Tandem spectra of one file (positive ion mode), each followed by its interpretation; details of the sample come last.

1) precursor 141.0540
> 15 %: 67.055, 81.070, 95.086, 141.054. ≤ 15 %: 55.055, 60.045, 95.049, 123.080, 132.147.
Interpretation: Best ion formula, uncertain: C7H9O3+. RT 536 s.

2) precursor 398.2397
> 15 %: 398.241 [C21H33N3NaO3+ precursor]. ≤ 15 %: 57.070 [C4H9+], 67.055 [C5H7+], 69.070 [C5H9+], 79.054 [C6H7+], 81.070 [C6H9+], 83.086 [C6H11+], 91.054 [C7H7+], 93.070 [C7H9+], 95.086 [C7H11+], 97.065 [C6H9O+], 97.101 [C7H13+], 102.129, 105.070 [C8H9+], 107.086 [C8H11+], 109.101 [C8H13+], 119.085 [C9H11+], 121.101 [C9H13+], 127.112 [C8H15O+], 135.117 [C10H15+], 149.132 [C11H17+], 237.115, 307.095, 308.103, 309.101, 311.262, 335.115, 339.121, 351.109, 357.203 [C18H28N3NaO3+•], 358.206, 361.305.
Interpretation: Ion C21H33N3NaO3+, likely [M+Na]+ of C21H33N3O3; structure open. Another ion of the same compound would help confirm this. RT 539 s.

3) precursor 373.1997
> 15 %: 81.070 [C6H9+], 95.086 [C7H11+], 107.086 [C8H11+], 175.148 [C13H19+ loss of C9H10O5], 187.147 [C14H19+ loss of C8H10O5], 221.154 [C14H21O2+ loss of C8H8O3], 233.153 [C15H21O2+ loss of C7H8O3], 251.163 [C15H23O3+ loss of C7H6O2], 331.189 [C20H27O4+ loss of C2H2O], 356.220, 373.196 [C22H29O5+ precursor]. ≤ 15 %: 67.055 [C5H7+], 79.055 [C6H7+], 85.048, 93.070 [C7H9+], 105.070 [C8H9+], 109.064 [C7H9O+], 109.101 [C8H13+], 111.044 [C6H7O2+], 119.085 [C9H11+], 121.101 [C9H13+], 123.044 [C7H7O2+], 123.117 [C9H15+], 131.085 [C10H11+], 133.101 [C10H13+], 137.096 [C9H13O+], 145.101 [C11H13+], 147.117 [C11H15+], 149.096 [C10H13O+], 159.116 [C12H15+], 165.127 [C11H17O+], 167.105, 203.142 [C14H19O+ loss of C8H10O4], 205.158 [C14H21O+ loss of C8H8O4], 252.168, 329.078.
Interpretation: Best ion formula, uncertain: C22H29O5+. RT 543 s.

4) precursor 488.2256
> 15 %: 95.086 [C7H11+], 105.034 [C7H5O+], 143.085 [C11H11+], 185.132 [C14H17+], 187.075 [C12H11O2+], 201.090 [C13H13O2+], 203.106 [C13H15O2+], 229.122 [C15H17O2+], 247.132 [C15H19O3+], 299.257. ≤ 15 %: 81.070 [C6H9+], 93.070, 107.085, 129.070 [C10H9+], 157.101 [C12H13+], 161.060, 173.059 [C11H9O2+], 183.117 [C14H15+], 187.111, 201.127 [C14H17O+], 211.112 [C15H15O+], 217.122 [C14H17O2+], 230.126, 289.146.
Interpretation: Ion C26H34NO8+, likely [M+NH4]+ of C26H30O8; structure open. RT 545 s.

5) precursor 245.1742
> 15 %: 69.070 [C5H9+ loss of C8H16O4], 81.070 [C6H9+ loss of C7H16O4], 93.070 [C7H9+ loss of C6H16O4], 95.086 [C7H11+ loss of C6H14O4], 97.065 [C6H9O+ loss of C7H16O3], 107.086 [C8H11+ loss of C5H14O4], 111.044 [C6H7O2+ loss of C7H18O2], 121.101 [C9H13+ loss of C4H12O4], 135.116 [C10H15+ loss of C3H10O4], 153.127 [C10H17O+ loss of C3H8O3], 163.112 [C11H15O+ loss of C2H10O3], 167.085, 195.080, 199.112. ≤ 15 %: 57.071 [C4H9+ loss of C9H16O4], 67.055 [C5H7+ loss of C8H18O4], 85.065 [C5H9O+ loss of C8H16O3], 91.055, 94.065, 109.101 [C8H13+ loss of C5H12O4], 129.070 [C10H9+ loss of C3H16O4], 133.100 [C10H13+ loss of C3H12O4], 141.054, 141.091 [C8H13O2+ loss of C5H12O2], 145.101 [C11H13+ loss of C2H12O4], 146.059, 159.983, 169.101, 181.122 [C11H17O2+ loss of C2H8O2], 185.096, 202.786, 245.175 [C13H25O4+ precursor].
Interpretation: Best ion formula, uncertain: C13H25O4+. RT 550 s.

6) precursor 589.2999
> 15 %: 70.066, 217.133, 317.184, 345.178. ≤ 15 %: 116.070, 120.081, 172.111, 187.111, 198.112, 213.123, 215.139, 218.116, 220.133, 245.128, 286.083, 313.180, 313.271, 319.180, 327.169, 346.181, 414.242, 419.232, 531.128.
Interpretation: By mass alone: 172.111 C12H14N+, 120.081 C8H10N+, 116.070 C5H10NO2+, 70.066 C4H8N+. RT 553 s.

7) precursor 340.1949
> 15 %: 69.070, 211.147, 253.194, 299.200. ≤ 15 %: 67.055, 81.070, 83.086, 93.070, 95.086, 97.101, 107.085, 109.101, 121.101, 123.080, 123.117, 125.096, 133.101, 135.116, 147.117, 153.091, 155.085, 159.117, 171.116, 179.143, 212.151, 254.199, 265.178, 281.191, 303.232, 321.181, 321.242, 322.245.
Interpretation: Best ion formula, uncertain: C20H28NaO3+. The selected precursor is its M+1 isotope peak. RT 563 s.

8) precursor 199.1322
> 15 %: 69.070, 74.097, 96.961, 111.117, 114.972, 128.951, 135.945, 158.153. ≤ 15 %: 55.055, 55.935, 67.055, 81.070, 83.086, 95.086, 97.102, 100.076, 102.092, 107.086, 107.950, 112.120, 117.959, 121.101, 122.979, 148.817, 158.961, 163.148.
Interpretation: Ion formula C11H19O3+; adduct and structure open. RT 571 s.

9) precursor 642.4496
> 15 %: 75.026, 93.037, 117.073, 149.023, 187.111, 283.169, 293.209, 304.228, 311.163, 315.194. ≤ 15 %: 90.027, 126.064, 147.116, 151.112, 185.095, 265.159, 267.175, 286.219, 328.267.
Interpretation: Ranked ion formulas (unconfirmed): C34H64N3O6S+ 0.16. RT 580 s.

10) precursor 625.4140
> 15 %: 86.097 [C5H12N+], 140.143 [C9H18N+], 172.133 [C9H18NO2+], 285.217 [C15H29N2O3+], 339.263 [C19H35N2O3+], 367.259 [C20H35N2O4+]. ≤ 15 %: 50.898, 186.148 [C10H20NO2+], 260.212 [C16H26N3+], 284.897, 313.214, 314.770, 455.764.
Interpretation: Ion C32H57N4O8+, likely [M+H]+ of C32H56N4O8; structure open. RT 604 s.
Chance of each structure for C32H56N4O8 [M+H]+: Sporidesmolide-III, CC(C)CC1NC(=O)C(C(C)C)NC(=O)C(C(C)C)OC(=O)C(CC(C)C)NC(=O)C(C(C)C)NC(=O)C(C(C)C)OC1=O 0.43 | other 0.57

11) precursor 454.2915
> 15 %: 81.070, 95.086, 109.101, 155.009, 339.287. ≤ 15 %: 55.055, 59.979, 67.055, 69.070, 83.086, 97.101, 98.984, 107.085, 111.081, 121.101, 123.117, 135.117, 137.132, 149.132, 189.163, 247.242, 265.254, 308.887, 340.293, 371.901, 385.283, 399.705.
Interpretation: Ion formula C21H45NO7P+; adduct and structure open. RT 624 s.

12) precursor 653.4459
> 15 %: 86.097 [C5H12N+], 100.112 [C6H14N+], 228.159 [C12H22NO3+], 285.217 [C15H29N2O3+], 313.247 [C17H33N2O3+], 341.242 [C18H33N2O4+]. ≤ 15 %: 146.117 [C7H16NO2+], 172.133 [C9H18NO2+], 200.165 [C11H22NO2+], 214.143 [C11H20NO3+], 314.251.
Interpretation: Tentatively Sporidesmolide II, CCC(C)C1N=C(O)C(C(C)C)OC(=O)C(CC(C)C)N(C)C(=O)C(C(C)C)N=C(O)C(C(C)C)OC(=O)C(CC(C)C)N=C1O or a related isomer (C34H60N4O8, [M+H]+). RT 629 s.
Chance of each structure for C34H60N4O8 [M+H]+: Sporidesmolide II, CCC(C)C1N=C(O)C(C(C)C)OC(=O)C(CC(C)C)N(C)C(=O)C(C(C)C)N=C(O)C(C(C)C)OC(=O)C(CC(C)C)N=C1O 0.61 | CC(C)CC1NC(=O)C(C(C)C)NC(=O)C(C(C)C)OC(=O)C(CC(C)C)N(C)C(=O)C(C(C)C)NC(=O)C(CC(C)C)OC1=O 0.08 | other 0.31

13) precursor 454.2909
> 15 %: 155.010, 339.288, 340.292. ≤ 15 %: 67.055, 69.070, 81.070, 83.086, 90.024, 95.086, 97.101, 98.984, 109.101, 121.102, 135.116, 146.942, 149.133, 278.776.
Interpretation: Ion formula C21H45NO7P+; adduct and structure open. RT 685 s.

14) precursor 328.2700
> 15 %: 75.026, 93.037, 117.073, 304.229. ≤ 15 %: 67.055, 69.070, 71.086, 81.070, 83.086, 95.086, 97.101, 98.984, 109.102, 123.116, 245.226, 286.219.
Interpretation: By mass alone: 123.116 C9H15+, 109.102 C8H13+, 97.101 C7H13+, 95.086 C7H11+, 83.086 C6H11+, 81.070 C6H9+, 69.070 C5H9+. RT 706 s.

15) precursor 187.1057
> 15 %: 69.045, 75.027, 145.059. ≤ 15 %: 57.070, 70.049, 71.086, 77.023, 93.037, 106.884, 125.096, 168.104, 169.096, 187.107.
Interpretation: Losses from the precursor: H2O to 169.096, C3H6 to 145.059. By mass alone: 77.023 C2H5O3+, 57.070 C4H9+. RT 718 s.

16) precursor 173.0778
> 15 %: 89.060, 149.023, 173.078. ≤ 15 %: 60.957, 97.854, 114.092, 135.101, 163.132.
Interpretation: By mass alone: 89.060 C4H9O2+. RT 771 s.

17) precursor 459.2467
> 15 %: 120.966, 339.288 [C19H40NaO3+ loss of C2HO4P]. ≤ 15 %: 67.055 [C5H7+], 69.070 [C5H9+], 81.070 [C6H9+], 95.085 [C7H11+], 97.102 [C7H13+], 109.102 [C8H13+], 114.041, 135.116 [C10H15+], 149.132 [C11H17+], 163.015, 163.148 [C12H19+], 195.003 [C3H9NaO6P+], 222.819, 291.692, 340.292.
Interpretation: Ion C21H41NaO7P+, likely [M+Na]+ of C21H41O7P; structure open. RT 835 s.

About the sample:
The study covers: Bacteria, Fungi
Mass spectrometer: Q Exactive Plus
Preparation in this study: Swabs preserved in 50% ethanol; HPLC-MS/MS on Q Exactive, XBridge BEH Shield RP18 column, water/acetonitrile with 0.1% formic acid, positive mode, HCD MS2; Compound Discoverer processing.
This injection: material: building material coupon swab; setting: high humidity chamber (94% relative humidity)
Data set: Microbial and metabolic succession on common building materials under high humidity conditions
